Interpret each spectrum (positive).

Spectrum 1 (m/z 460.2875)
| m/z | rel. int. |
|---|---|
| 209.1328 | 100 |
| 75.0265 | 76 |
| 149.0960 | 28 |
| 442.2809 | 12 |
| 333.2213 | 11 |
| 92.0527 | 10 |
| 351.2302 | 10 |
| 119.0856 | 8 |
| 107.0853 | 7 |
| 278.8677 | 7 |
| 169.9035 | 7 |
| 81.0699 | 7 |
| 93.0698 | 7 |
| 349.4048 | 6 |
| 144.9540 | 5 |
Tentative formulas, best first: C27H42NO3S+ (77% of fragment height). The first would be C27H41NO3S as [M+H]+. If C27H42NO3S+: fragments: 351.2302 C24H31O2+, 333.2213 C24H29O+, 209.1328 C16H17+, 149.0960 C10H13O+, 119.0856 C9H11+, 107.0853 C8H11+, 93.0698 C7H9+, 92.0527 C3H10NS+, 81.0699 C6H9+, 75.0265 C3H7S+. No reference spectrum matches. tR 323 s.

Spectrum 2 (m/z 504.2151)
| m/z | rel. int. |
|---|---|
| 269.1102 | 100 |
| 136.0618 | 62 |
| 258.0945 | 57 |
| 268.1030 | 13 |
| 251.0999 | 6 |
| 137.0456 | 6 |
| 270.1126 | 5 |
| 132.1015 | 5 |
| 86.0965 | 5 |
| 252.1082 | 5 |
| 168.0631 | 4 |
By mass alone: 137.0456 C5H5N4O+, 136.0618 C5H6N5+. Possible markers: 136.0618 (protonated adenine). No confident formula. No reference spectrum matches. tR 22 s.

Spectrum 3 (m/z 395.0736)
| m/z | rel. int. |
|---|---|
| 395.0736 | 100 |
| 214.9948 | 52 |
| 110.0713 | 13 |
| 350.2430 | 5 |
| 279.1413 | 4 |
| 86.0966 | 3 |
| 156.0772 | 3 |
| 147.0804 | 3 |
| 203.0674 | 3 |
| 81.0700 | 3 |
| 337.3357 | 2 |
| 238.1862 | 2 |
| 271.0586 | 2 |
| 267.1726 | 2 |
Ion formula probably C19H16NaO8+. tR 205 s.
Fragment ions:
81.0700: C6H9+
147.0804: C10H11O+
271.0586: C13H12NaO5+
395.0736: precursor

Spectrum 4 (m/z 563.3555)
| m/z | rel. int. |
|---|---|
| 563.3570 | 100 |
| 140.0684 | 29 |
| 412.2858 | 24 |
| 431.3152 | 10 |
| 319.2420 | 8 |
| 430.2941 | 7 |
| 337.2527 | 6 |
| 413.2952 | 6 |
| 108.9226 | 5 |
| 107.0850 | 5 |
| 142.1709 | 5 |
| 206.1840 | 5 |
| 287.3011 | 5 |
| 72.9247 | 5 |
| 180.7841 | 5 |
Mass differences fit C5H8O4 to 431.3152. By mass alone: 107.0850 C8H11+. No confident formula. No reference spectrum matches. tR 240 s.

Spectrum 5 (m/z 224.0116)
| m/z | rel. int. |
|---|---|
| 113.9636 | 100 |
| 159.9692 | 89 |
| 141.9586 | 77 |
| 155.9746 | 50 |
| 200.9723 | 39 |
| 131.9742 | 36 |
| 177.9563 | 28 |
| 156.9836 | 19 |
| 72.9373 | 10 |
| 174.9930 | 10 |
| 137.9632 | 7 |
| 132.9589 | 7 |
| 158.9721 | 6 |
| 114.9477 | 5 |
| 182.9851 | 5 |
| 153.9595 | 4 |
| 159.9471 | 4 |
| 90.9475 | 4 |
Likely inorganic or metal-containing ion. tR 358 s.

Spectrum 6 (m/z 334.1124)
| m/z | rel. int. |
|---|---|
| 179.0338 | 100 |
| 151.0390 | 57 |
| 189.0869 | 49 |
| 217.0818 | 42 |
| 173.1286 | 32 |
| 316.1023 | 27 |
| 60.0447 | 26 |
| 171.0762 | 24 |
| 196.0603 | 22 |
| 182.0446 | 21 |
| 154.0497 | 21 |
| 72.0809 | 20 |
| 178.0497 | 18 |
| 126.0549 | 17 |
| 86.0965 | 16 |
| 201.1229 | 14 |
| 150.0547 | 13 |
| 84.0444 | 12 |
Likely formula C13H19NO9 ([M+H]+, ion C13H20NO9+). tR 25 s.
Fragment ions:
60.0447: C2H6NO+
72.0809: C4H10N+
84.0444: C4H6NO+
86.0965: C5H12N+
126.0549: C6H8NO2+
150.0547: C8H8NO2+
151.0390: C8H7O3+
154.0497: C7H8NO3+
178.0497: C9H8NO3+
179.0338: C9H7O4+
182.0446: C8H8NO4+
196.0603: C9H10NO4+
316.1023: C13H18NO8+ (H2O lost)
Possible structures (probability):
0.15 5-N-Acetyl-9-O-acetyl-2-deoxy-2,3-didehydro-neuraminic acid, CC(=O)NC1C(O)C=C(C(=O)O)OC1C(O)C(O)COC(C)=O as [M+H]+
0.09 N-Acetyl-9-O-acetylneuraminic acid, CC(=O)NC1C(O)CC(O)(C(=O)O)OC1C(O)C(O)COC(C)=O as [M+H-H2O]+
0.04 CC(=O)NC1C(O)CC2(OC(C)=O)OC1C(C(O)CO)OC2=O as [M+H]+
0.03 CC(=O)NC1C(O)CC2(O)OC1C(C(O)COC(C)=O)OC2=O as [M+H]+
0.69 none of these

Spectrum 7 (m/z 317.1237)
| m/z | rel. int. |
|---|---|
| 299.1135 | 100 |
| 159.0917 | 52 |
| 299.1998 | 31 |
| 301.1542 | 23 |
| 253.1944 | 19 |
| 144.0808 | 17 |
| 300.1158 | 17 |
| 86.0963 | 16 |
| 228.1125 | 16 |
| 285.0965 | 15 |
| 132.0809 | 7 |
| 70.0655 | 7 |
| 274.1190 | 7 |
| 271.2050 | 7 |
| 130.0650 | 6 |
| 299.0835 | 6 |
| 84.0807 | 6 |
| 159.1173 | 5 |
Ion formula probably C15H17N4O4+. tR 180 s.
Fragment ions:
70.0655: C4H8N+
84.0807: C5H10N+
86.0963: C5H12N+
130.0650: C9H8N+
132.0809: C9H10N+
144.0808: C10H10N+
159.0917: C10H11N2+
159.1173: C12H15+
228.1125: C13H14N3O+ (C2H3NO3 lost)
274.1190: C14H16N3O3+ (HNCO lost)
299.1135: C15H15N4O3+ (H2O lost)

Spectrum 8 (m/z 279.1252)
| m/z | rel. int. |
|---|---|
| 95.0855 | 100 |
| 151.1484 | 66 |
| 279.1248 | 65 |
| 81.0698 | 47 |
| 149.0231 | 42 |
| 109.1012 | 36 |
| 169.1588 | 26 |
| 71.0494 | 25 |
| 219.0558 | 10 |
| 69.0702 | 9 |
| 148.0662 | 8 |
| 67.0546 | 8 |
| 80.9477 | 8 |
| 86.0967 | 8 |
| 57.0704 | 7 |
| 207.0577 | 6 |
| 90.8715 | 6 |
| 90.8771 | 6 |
Ion formula probably C15H20ClN2O+. This ion alone may not settle the call. tR 169 s.
Fragment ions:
57.0704: C4H9+
67.0546: C5H7+
69.0702: C5H9+
71.0494: C4H7O+
81.0698: C6H9+
86.0967: C5H12N+
95.0855: C7H11+
109.1012: C8H13+
151.1484: C11H19+
207.0577: C12H12ClO+ (C3H8N2 lost)
279.1248: precursor

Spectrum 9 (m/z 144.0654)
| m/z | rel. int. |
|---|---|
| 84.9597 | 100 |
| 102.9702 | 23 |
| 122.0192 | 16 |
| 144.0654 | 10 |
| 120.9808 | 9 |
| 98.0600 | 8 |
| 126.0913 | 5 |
Ion formula C6H10NO3+; adduct and structure open. Possibly formed in the source. Some main peaks are unassigned, so the spectrum may be mixed. tR 22 s.

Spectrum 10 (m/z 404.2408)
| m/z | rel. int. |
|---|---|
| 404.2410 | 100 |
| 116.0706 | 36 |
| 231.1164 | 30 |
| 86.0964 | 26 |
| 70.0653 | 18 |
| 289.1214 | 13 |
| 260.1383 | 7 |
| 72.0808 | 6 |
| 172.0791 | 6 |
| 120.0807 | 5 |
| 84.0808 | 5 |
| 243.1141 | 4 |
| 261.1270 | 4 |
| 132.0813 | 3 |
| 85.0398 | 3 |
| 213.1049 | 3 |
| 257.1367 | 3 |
Likely formula C21H35NO5 ([M+Na]+, ion C21H35NNaO5+). This ion alone may not settle the call. tR 163 s.
Fragment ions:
70.0653: C4H8N+
72.0808: C4H10N+
84.0808: C5H10N+
86.0964: C5H12N+
116.0706: C5H10NO2+
120.0807: C8H10N+
132.0813: C9H10N+
257.1367: C11H22NaO5+
260.1383: C14H21NaO3+•
404.2410: precursor

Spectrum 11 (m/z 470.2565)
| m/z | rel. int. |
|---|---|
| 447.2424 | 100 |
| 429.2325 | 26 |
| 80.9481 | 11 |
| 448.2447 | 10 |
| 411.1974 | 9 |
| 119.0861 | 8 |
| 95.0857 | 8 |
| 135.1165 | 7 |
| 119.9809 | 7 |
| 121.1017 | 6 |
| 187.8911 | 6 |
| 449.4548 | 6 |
By mass alone: 135.1165 C10H15+, 121.1017 C9H13+, 119.0861 C9H11+, 95.0857 C7H11+. No confident formula. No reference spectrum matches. tR 320 s.

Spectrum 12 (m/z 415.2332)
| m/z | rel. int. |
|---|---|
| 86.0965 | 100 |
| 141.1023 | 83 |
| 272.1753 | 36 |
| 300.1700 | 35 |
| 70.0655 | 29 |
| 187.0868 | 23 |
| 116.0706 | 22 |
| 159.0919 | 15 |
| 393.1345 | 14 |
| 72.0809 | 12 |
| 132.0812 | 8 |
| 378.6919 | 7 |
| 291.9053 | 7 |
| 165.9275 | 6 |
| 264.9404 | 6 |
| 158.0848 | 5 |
Tentatively CC(C)CC(N)C(=O)NC(Cc1c[nH]c2ccccc12)C(=O)N1CCCC1C(=O)O or a related isomer (C22H30N4O4, [M+H]+). Class: Carboxylic acids and derivatives. tR 190 s.
Fragment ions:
70.0655: C4H8N+
72.0809: C4H10N+
86.0965: C5H12N+
116.0706: C5H10NO2+
132.0812: C9H10N+
141.1023: C7H13N2O+
159.0919: C10H11N2+
187.0868: C11H11N2O+
272.1753: C16H22N3O+
300.1700: C17H22N3O2+
Possible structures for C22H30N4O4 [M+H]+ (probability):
0.35 CC(C)CC(N)C(=O)NC(Cc1c[nH]c2ccccc12)C(=O)N1CCCC1C(=O)O
0.06 CCC(C)C(N)C(=O)NC(Cc1c[nH]c2ccccc12)C(=O)N1CCCC1C(=O)O
0.03 CCC(C)C(NC(=O)C(N)Cc1c[nH]c2ccccc12)C(=O)N1CCCC1C(=O)O
0.56 none of these

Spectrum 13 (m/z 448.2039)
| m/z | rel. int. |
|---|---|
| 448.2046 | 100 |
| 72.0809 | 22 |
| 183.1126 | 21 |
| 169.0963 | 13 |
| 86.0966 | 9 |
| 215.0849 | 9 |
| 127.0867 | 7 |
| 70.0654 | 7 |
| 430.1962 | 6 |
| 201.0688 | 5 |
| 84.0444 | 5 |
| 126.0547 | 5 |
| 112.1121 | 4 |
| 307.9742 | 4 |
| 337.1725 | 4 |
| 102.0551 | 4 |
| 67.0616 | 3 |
By mass alone: 127.0867 C6H11N2O+, 126.0547 C6H8NO2+, 112.1121 C7H14N+, 102.0551 C4H8NO2+, 86.0966 C5H12N+, 84.0444 C4H6NO+, 72.0809 C4H10N+, 70.0654 C4H8N+. Possible markers: 86.0966 (leucine or isoleucine immonium), 84.0444 (glutamate or glutamine fragment), 70.0654 (proline immonium). Tentative formulas, best first: C17H30N5O9+ (80% of fragment height). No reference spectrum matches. tR 34 s.

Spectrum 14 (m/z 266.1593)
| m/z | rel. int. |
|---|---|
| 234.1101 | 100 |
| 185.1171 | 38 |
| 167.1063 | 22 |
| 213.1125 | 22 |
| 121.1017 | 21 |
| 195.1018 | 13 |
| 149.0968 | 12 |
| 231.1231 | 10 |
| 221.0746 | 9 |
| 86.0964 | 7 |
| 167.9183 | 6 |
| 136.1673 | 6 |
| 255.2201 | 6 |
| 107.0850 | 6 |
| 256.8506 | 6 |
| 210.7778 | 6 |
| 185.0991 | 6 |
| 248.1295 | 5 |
Ion formula probably C11H24NO6+. tR 161 s.
Fragment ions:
86.0964: C5H12N+
107.0850: C8H11+
121.1017: C9H13+
149.0968: C10H13O+
167.1063: C10H15O2+ (CH9NO4 lost)
185.1171: C10H17O3+ (CH7NO3 lost)
195.1018: C11H15O3+ (H9NO3 lost)
213.1125: C11H17O4+ (2 H2O + NH3 lost)
231.1231: C11H19O5+ (H2O + NH3 lost)

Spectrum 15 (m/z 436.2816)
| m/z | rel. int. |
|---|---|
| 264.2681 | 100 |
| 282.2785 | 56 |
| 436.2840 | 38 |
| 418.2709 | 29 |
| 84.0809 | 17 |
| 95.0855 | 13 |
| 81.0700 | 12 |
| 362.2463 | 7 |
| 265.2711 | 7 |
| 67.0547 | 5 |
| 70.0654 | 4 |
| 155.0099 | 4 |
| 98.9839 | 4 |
Tentatively the lipid LPE O-16:2 (C21H42NO6P, [M+H]+). tR 356 s.
Fragment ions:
67.0547: C5H7+
70.0654: C4H8N+
81.0700: C6H9+
84.0809: C5H10N+
95.0855: C7H11+
98.9839: H4O4P+
155.0099: C3H8O5P+
264.2681: C18H34N+
282.2785: C18H36NO+
362.2463: C18H37NO4P+ (C3H6O2 lost)
418.2709: C21H41NO5P+ (H2O lost)
436.2840: precursor

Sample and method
Sample origin: Mus musculus
Acquired on: Q Exactive
Preparation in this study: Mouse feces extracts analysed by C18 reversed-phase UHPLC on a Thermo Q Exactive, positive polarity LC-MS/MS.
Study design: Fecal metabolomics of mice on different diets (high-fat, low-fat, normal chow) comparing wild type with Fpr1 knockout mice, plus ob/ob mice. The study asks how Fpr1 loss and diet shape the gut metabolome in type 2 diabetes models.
Material: feces
Genotype: Fpr1 knockout
Medium: high-fat diet
Data set: SEED - Fpr1
Keywords: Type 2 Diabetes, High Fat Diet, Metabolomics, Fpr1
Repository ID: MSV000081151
